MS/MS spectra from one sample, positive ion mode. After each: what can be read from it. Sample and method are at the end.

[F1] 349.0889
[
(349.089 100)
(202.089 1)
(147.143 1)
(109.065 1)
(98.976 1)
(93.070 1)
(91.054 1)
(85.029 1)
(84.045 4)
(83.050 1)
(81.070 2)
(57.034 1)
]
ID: Fragments with one fitting formula: 109.065 C7H9O+, 93.070 C7H9+, 91.054 C7H7+, 85.029 C4H5O2+, 84.045 C4H6NO+, 81.070 C6H9+. Possible markers: 91.054 (benzyl or tropylium), 84.045 (glutamate or glutamine fragment). CE 27.5.

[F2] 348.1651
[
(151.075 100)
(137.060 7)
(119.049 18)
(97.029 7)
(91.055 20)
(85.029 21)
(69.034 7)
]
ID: Likely COc1cc(CCO)ccc1OC1OC(CO)C(O)C(O)C1O or a close isomer (C15H22O8, [M+NH4]+). (p = 0.77). CE 27.5.
Possible structures for C15H22O8 [M+NH4]+ (probability): COc1cc(CCO)ccc1OC1OC(CO)C(O)C(O)C1O, p=11%; COc1cc(CCOC2OC(CO)C(O)C(O)C2O)ccc1O, p=8%; COc1ccc(CCO)cc1OC1OC(CO)C(O)C(O)C1O (in silico), p=3%; something else, p=78%
Peaks: 69.034 C4H5O+; 85.029 C4H5O2+; 91.055 C7H7+; 97.029 C5H5O2+; 119.049 C8H7O+; 137.060 C8H9O2+; 151.075 C9H11O2+

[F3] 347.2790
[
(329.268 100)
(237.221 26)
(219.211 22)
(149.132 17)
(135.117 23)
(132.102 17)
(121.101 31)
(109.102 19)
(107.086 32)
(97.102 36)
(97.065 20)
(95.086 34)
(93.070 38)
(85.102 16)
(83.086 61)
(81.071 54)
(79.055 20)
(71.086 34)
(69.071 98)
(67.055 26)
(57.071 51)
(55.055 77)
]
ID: Losses from the precursor: H2O to 329.268. Fragments with one fitting formula: 135.117 C10H15+, 132.102 C6H14NO2+, 121.101 C9H13+, 109.102 C8H13+, 107.086 C8H11+, 97.102 C7H13+, 97.065 C6H9O+, 95.086 C7H11+, 93.070 C7H9+, 83.086 C6H11+. CE 27.5.

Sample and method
Source given for the study: Alsophila spinulosa
Acquired on: Q Exactive
Title: Reference metabolome of Alsophila spinulosa, several tissues, redundant spectra removed
